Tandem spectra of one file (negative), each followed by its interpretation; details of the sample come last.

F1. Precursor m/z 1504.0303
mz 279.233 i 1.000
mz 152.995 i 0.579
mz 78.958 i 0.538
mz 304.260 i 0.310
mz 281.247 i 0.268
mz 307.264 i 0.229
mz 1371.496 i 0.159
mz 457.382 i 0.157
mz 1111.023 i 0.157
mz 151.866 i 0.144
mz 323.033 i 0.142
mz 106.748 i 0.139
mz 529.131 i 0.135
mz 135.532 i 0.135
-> Tentative composition C85H149O17P2-. RT 9.0 min. Collision energy 30.
Peak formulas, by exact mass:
- 152.995 = C3H6O5P-
- 279.233 = C18H31O2-
- 281.247 = C18H33O2-
- 307.264 = C20H35O2-
- 323.033 = C14H12O7P-

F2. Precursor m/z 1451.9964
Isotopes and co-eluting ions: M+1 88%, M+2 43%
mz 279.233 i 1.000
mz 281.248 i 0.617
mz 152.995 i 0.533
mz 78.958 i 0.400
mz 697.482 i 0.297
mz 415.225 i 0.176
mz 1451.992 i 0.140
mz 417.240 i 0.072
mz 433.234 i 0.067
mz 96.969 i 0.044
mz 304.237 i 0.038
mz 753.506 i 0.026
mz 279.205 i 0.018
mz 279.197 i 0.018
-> Tentative composition C81H145O17P2-. RT 8.8 min. Collision energy 30.
Peak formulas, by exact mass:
- 152.995 = C3H6O5P-
- 279.233 = C18H31O2-
- 281.248 = C18H33O2-
- 415.225 = C21H36O6P-
- 417.240 = C21H38O6P-
- 1451.992 = C81H145O17P2- (precursor)

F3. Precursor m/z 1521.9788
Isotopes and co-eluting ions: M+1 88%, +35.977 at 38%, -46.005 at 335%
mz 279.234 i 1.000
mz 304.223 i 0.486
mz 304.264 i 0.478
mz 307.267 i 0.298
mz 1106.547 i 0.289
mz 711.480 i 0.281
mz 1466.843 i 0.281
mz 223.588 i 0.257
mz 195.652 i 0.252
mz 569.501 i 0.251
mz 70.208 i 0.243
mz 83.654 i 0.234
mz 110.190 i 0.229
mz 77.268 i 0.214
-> Tentative composition C85H144NaO17P2-. This ion alone may not settle the call. RT 8.5 min. Collision energy 30.

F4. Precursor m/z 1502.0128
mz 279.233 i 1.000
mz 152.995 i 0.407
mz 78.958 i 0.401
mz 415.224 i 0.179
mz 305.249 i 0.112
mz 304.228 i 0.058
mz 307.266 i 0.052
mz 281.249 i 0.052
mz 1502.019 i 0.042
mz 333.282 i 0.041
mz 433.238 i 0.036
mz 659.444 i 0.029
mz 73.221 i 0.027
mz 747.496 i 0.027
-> Tentative composition C85H147O17P2-. RT 8.7 min. Collision energy 30.
Peak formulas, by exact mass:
- 152.995 = C3H6O5P-
- 279.233 = C18H31O2-
- 281.249 = C18H33O2-
- 305.249 = C20H33O2-
- 415.224 = C21H36O6P-
- 1502.019 = C85H147O17P2- (precursor)

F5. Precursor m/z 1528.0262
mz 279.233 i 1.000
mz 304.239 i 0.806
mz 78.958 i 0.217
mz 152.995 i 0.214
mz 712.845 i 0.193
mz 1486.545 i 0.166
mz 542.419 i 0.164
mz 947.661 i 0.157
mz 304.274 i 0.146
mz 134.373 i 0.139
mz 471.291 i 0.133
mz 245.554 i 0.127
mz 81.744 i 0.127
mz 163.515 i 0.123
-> Tentatively the lipid CL 78:10 (C87H150O17P2, [M-H]-). RT 8.8 min. Collision energy 30.

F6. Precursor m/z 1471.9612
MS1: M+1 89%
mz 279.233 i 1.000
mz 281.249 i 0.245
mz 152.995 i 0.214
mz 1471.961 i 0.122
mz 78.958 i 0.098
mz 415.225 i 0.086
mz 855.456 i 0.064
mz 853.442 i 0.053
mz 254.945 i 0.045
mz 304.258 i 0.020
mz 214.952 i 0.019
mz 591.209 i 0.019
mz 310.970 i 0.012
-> Tentatively the lipid CL 74:10 (C83H142O17P2, [M-H]-). This scan alone may not settle the call. RT 8.5 min. Collision energy 30.
Peak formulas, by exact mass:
- 279.233 = C18H31O2-
- 281.249 = C18H33O2-
- 415.225 = C21H36O6P-
- 1471.961 = C83H141O17P2- (precursor)

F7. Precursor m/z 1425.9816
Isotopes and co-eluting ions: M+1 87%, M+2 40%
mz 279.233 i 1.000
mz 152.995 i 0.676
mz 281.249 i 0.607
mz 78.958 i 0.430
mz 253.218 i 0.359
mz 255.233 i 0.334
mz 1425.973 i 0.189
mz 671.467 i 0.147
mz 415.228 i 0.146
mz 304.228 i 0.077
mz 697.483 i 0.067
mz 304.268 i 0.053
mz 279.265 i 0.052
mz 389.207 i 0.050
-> Tentative composition C79H143O17P2-. Class: Glycerophospholipids. RT 8.8 min. Collision energy 30.
Peak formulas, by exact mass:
- 152.995 = C3H6O5P-
- 253.218 = C16H29O2-
- 255.233 = C16H31O2-
- 279.233 = C18H31O2-
- 281.249 = C18H33O2-
- 415.228 = C28H31O3-
- 1425.973 = C79H143O17P2- (precursor)

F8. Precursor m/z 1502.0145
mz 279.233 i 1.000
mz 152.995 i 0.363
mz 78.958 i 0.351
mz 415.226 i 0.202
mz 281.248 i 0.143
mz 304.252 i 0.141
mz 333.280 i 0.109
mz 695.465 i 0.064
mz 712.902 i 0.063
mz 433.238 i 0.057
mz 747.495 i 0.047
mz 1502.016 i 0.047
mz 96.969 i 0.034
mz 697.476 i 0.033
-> Tentative composition C85H147O17P2-. RT 8.7 min. Collision energy 30.
Peak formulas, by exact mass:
- 152.995 = C3H6O5P-
- 279.233 = C18H31O2-
- 281.248 = C18H33O2-
- 333.280 = C22H37O2-
- 1502.016 = C85H147O17P2- (precursor)

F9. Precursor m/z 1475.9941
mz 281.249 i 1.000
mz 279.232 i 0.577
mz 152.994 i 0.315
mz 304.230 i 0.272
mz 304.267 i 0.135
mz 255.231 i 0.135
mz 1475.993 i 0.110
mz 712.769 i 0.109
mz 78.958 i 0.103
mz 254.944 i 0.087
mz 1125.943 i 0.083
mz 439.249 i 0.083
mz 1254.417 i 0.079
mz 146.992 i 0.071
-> Likely formula C81H148O17P2 ([M+Na-2H]-, ion C81H146NaO17P2-). Class: Glycerophospholipids. This ion alone may not settle the call. RT 9.1 min. Collision energy 30.
Peak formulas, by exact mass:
- 152.994 = CH7NaO5P-
- 254.944 = C3H6NaO8P2-
- 279.232 = C18H31O2-
- 281.249 = C18H33O2-
- 1475.993 = C81H146NaO17P2- (precursor)

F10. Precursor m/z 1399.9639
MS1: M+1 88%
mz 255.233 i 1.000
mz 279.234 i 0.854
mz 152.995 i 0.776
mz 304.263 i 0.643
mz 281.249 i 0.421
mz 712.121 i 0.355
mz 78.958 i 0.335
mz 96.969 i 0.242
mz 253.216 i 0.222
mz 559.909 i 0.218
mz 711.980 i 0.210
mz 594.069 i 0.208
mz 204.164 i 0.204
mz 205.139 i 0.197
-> Tentative composition C77H141O17P2-. RT 8.8 min. Collision energy 30.

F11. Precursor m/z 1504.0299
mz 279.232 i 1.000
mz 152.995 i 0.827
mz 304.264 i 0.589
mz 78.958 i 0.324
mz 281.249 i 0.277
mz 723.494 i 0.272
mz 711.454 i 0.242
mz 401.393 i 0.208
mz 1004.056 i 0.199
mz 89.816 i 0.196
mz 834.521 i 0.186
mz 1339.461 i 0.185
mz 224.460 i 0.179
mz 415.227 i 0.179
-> Tentative composition C85H149O17P2-. RT 9.0 min. Collision energy 30.

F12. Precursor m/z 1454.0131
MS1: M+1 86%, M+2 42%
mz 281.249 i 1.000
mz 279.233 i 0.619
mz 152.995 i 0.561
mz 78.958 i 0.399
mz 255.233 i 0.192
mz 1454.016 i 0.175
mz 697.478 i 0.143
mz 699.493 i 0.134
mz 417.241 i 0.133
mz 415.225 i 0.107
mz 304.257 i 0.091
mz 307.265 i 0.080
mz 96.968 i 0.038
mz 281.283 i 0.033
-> Likely formula C81H148O17P2 ([M-H]-, ion C81H147O17P2-). Class: Glycerophospholipids. This scan alone may not settle the call. RT 9.1 min. Collision energy 30.
Peak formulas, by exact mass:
- 152.995 = C3H6O5P-
- 255.233 = C16H31O2-
- 279.233 = C18H31O2-
- 281.249 = C18H33O2-
- 307.265 = C20H35O2-
- 415.225 = C21H36O6P-
- 417.241 = C21H38O6P-
- 1454.016 = C81H147O17P2- (precursor)

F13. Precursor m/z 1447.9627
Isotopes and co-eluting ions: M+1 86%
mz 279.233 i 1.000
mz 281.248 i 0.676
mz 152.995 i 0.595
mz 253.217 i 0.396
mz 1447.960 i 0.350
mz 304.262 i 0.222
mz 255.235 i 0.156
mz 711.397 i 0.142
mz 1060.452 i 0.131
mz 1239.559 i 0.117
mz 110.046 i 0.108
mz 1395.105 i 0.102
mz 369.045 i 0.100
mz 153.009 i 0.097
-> Tentative composition C79H142NaO17P2-. This ion alone may not settle the call. RT 8.8 min. Collision energy 30.
Peak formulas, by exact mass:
- 253.217 = C16H29O2-
- 279.233 = C18H31O2-
- 281.248 = C18H33O2-
- 1447.960 = C79H142NaO17P2- (precursor)

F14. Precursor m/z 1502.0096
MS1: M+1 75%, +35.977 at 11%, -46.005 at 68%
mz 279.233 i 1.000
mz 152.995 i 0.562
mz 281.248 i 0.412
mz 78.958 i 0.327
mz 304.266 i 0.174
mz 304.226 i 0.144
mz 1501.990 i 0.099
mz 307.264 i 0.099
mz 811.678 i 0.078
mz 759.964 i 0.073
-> Tentative composition C85H147O17P2-. RT 8.8 min. Collision energy 30.
Peak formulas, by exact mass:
- 152.995 = C3H6O5P-
- 279.233 = C18H31O2-
- 281.248 = C18H33O2-
- 307.264 = C20H35O2-

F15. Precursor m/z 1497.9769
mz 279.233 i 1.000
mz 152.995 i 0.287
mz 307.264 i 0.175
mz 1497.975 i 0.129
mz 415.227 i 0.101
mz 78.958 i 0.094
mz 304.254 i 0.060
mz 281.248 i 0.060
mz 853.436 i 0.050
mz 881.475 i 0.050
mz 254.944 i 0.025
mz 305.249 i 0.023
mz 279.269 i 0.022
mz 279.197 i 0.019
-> Tentative composition C83H144NaO17P2-. This ion alone may not settle the call. RT 8.6 min. Collision energy 30.
Peak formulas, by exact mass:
- 279.233 = C18H31O2-
- 281.248 = C18H33O2-
- 307.264 = C20H35O2-
- 1497.975 = C83H144NaO17P2- (precursor)

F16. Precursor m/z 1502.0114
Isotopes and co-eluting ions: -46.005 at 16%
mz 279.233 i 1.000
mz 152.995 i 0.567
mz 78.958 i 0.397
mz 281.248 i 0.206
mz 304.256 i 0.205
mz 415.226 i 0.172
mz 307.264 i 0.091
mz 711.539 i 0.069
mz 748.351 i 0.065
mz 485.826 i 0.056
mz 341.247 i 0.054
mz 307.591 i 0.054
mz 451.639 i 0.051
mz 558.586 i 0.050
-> Tentative composition C85H147O17P2-. RT 8.7 min. Collision energy 30.
Peak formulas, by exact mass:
- 152.995 = C3H6O5P-
- 279.233 = C18H31O2-
- 281.248 = C18H33O2-
- 307.264 = C20H35O2-

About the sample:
Organism or sample type: Homo sapiens
Instrument: Thermo Q Exactive HF hybrid Orbitrap
Study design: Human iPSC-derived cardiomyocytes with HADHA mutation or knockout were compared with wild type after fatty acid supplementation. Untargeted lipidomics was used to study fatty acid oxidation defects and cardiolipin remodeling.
Genotype: wild type
Time: 12 days
Method: reversed phase C18, negative mode
Mass range: highmz
Treatment: fatty acid supplementation
Material: iPSC-derived cardiomyocytes
Study: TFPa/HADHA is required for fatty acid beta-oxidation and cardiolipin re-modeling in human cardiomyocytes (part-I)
